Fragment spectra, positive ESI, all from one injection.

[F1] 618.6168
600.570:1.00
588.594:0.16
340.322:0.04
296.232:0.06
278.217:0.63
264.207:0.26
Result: Ion formula C41H80NO2+; adduct and structure open. This scan alone may not settle the call. Much of the strong signal is not assigned to this ion. Retention time: 24.8 min.

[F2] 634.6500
616.639:0.65 C42H82NO+
368.389:0.34 C24H50NO+
284.295:0.17 C18H38NO+
283.283:0.12
282.279:0.09 C18H36NO+
268.300:0.12 C18H38N+
266.284:1.00 C18H36N+
265.272:0.57
264.269:0.42 C18H34N+
253.272:0.07
Result: Tentative composition C42H84NO2+. Confidence 0.59. Retention time: 25.2 min.
Ranked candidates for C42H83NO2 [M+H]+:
- N-[(E,2S,3R)-3-hydroxyoctadec-4-en-2-yl]tetracosanamide, CCCCCCCCCCCCCC=CC(O)C(C)NC(=O)CCCCCCCCCCCCCCCCCCCCCCC: 12%
- CCCCCCCCCCCCCC=CC(O)CCNC(=O)CCCCCCCCCCCCCCCCCCCCCCC (in silico): 5%
- CCCCCCCCCCCCCC=CCC(CO)NC(=O)CCCCCCCCCCCCCCCCCCCCCCC (in silico): 3%
- something else: 80%

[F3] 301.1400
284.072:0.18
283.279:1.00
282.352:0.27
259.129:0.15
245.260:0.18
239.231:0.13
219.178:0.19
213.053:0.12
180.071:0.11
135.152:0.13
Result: Ion formula C16H22NaO4+; adduct and structure open. Another ion of the same compound would help confirm this. Much of the strong signal is not assigned to this ion. Retention time: 25.4 min.

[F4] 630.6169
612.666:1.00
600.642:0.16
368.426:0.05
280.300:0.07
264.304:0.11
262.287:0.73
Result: Ion formula C42H80NO2+; adduct and structure open. This scan alone may not settle the call. Much of the strong signal is not assigned to this ion. Retention time: 24.6 min.

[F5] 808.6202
790.624:0.10
749.580:0.08
448.354:1.00 C24H51NO4P+
361.259:0.16
Result: Ion formula C47H87NO7P+; adduct and structure open. Class: Glycerophospholipids. This scan alone may not settle the call. Confidence 0.97. Retention time: 24.1 min.

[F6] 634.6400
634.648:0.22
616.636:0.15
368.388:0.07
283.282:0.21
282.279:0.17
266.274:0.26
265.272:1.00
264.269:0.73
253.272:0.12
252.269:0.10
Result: Tentative composition C42H82NO2+. The selected precursor is its M+2 isotope peak. Retention time: 25.4 min.

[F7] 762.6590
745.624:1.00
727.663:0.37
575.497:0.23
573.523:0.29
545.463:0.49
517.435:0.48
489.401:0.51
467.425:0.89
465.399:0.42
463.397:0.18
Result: Tentative composition C47H88NO6+. Retention time: 25.6 min.

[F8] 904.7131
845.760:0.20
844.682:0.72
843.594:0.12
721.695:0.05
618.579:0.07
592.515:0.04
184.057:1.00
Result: Tentative composition C54H99NO7P+. This scan alone may not settle the call. Much of the strong signal is not assigned to this ion. Retention time: 24.1 min.

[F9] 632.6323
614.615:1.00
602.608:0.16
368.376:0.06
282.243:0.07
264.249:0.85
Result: Ion formula C42H82NO2+; adduct and structure open. This scan alone may not settle the call. Much of the strong signal is not assigned to this ion. Retention time: 25.3 min.

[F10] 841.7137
823.701:0.26 C49H96N2O5P+
782.627:0.15
781.632:0.17 C46H88NO6P+•
717.603:0.11
184.028:1.00 C8H9O3P+•
Result: Probably SM 44:2;O2, C49H97N2O6P, as [M+H]+. This scan alone may not settle the call. Confidence 0.80. Retention time: 24.2 min.

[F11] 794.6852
670.716:0.08
669.691:0.14 C47H89O+
632.670:0.28 C43H86NO+
616.690:0.15
614.672:1.00
264.266:0.60
Result: Probably HexCer 42:1;O2, C48H93NO8, as [M+H-H2O]+. This scan alone may not settle the call. Confidence 0.84. Retention time: 24.5 min.

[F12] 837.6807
837.681:0.04 C47H95N2NaO6P+ precursor
778.608:0.47 C44H86NNaO6P+
654.616:1.00
146.982:0.10 C2H5NaO4P+
Result: Probably SM 42:1;O2, C47H95N2O6P, as [M+Na]+. Confidence 0.83. Retention time: 24.1 min.

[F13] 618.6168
600.582:1.00 C41H76O2+•
588.578:0.16
282.233:0.06
264.256:0.67
250.224:0.14
Result: C41H80NO2+; most likely C41H81NO3 as [M+H-H2O]+. No structure assigned. Class: Sphingolipids. This scan alone may not settle the call. Confidence 0.92. Retention time: 25.1 min.

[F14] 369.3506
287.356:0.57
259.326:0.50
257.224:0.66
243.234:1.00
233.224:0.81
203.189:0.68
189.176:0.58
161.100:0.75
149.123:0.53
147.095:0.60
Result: Tentative composition C27H45+. This scan alone may not settle the call. Much of the strong signal is not assigned to this ion. Retention time: 25.5 min.

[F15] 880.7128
821.677:0.18 C50H94O6P+
820.671:0.25 C50H93O6P+•
594.553:0.04
184.030:1.00
Result: A weak lead: PC O-44:4, C52H98NO7P, [M+H]+. This scan alone may not settle the call. Confidence 0.68. Retention time: 24.9 min.

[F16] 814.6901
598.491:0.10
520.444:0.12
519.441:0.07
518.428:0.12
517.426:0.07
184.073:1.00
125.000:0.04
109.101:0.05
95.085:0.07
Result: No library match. No formula scored well. Low-mass fragments fit 109.101 C8H13+, 95.085 C7H11+. Retention time: 25.6 min.

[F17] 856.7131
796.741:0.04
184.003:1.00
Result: Tentative composition C50H99NO7P+. This scan alone may not settle the call. Retention time: 24.9 min.

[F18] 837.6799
778.609:0.35 C44H86NNaO6P+
654.616:1.00
146.982:0.11 C2H5NaO4P+
Result: Probably SM 42:1;O2, C47H95N2O6P, as [M+Na]+. Confidence 0.83. Retention time: 24.6 min.

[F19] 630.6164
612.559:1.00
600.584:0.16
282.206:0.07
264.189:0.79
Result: Tentative composition C42H80NO2+. This scan alone may not settle the call. Much of the strong signal is not assigned to this ion. Retention time: 24.4 min.

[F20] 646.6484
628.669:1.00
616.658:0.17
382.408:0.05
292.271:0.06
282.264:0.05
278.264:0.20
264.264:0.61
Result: Tentative composition C43H84NO2+. This scan alone may not settle the call. Much of the strong signal is not assigned to this ion. Retention time: 25.6 min.

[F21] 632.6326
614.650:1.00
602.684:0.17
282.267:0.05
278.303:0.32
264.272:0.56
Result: Tentative composition C42H82NO2+. This scan alone may not settle the call. Much of the strong signal is not assigned to this ion. Retention time: 25.2 min.

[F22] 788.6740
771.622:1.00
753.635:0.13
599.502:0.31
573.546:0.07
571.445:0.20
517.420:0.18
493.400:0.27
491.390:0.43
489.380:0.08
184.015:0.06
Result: Tentative composition C49H90NO6+. This scan alone may not settle the call. Much of the strong signal is not assigned to this ion. Retention time: 25.6 min.

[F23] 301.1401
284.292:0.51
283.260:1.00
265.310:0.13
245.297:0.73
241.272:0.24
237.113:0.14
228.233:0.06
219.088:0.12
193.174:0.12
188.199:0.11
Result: Tentative composition C16H22NaO4+. This scan alone may not settle the call. Much of the strong signal is not assigned to this ion. Retention time: 25.6 min.

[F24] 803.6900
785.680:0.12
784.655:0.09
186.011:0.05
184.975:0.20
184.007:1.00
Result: Tentative composition C46H94N2O6P+. The selected precursor is its M+2 isotope peak. Retention time: 23.9 min.

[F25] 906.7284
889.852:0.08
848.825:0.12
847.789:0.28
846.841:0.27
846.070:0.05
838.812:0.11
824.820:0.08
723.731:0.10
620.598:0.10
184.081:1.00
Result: Tentative composition C54H101NO7P+. This scan alone may not settle the call. Retention time: 24.9 min.

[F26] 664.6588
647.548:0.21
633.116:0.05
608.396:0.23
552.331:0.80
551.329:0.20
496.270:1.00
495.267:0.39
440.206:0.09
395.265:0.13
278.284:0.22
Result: Tentative composition C43H86NO3+. Much of the strong signal is not assigned to this ion. Retention time: 25.5 min.

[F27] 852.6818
793.637:0.10
792.624:0.18 C47H87NO6P+
184.043:1.00
Result: Probably PC O-42:4, C50H94NO7P, as [M+H]+. This scan alone may not settle the call. Confidence 0.75. Retention time: 24.0 min.

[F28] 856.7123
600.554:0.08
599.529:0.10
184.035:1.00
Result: Tentative composition C50H99NO7P+. This scan alone may not settle the call. Retention time: 25.1 min.

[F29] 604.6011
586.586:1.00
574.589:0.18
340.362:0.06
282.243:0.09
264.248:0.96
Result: Likely inorganic or metal-containing ion. This scan alone may not settle the call. Confidence 0.78. Retention time: 24.5 min.

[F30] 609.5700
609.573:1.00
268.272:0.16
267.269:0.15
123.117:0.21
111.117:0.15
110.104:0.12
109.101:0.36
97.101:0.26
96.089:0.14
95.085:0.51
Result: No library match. Tentative formulas, best first: C41H73N2O+ 0.12. Low-mass fragments fit 123.117 C9H15+, 111.117 C8H15+, 109.101 C8H13+, 97.101 C7H13+, 95.085 C7H11+. Retention time: 25.1 min.

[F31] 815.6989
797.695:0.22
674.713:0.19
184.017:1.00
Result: Tentative composition C47H96N2O6P+. This scan alone may not settle the call. Retention time: 25.2 min.

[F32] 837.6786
837.683:0.06 C47H95N2NaO6P+ precursor
778.608:0.42 C44H86NNaO6P+
654.616:1.00
146.982:0.11 C2H5NaO4P+
Result: Probably SM 42:1;O2, C47H95N2O6P, as [M+Na]+. Confidence 0.83. Retention time: 24.4 min.

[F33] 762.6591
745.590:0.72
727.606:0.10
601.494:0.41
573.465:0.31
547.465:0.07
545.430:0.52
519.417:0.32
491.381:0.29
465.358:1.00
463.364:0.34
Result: Tentative composition C47H88NO6+. Much of the strong signal is not assigned to this ion. Retention time: 25.4 min.

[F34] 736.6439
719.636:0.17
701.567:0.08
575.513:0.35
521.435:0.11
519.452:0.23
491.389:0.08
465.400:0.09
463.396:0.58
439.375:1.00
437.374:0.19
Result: Tentative composition C45H86NO6+. Retention time: 25.5 min.

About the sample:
Species: Homo sapiens
Acquired on: LTQ Velos ETD
Study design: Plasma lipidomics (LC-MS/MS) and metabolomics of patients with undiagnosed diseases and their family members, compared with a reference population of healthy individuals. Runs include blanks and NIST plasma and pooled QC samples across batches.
Method: LC-MS/MS lipidomics, positive mode
Clinical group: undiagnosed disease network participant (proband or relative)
Material: blood plasma
Data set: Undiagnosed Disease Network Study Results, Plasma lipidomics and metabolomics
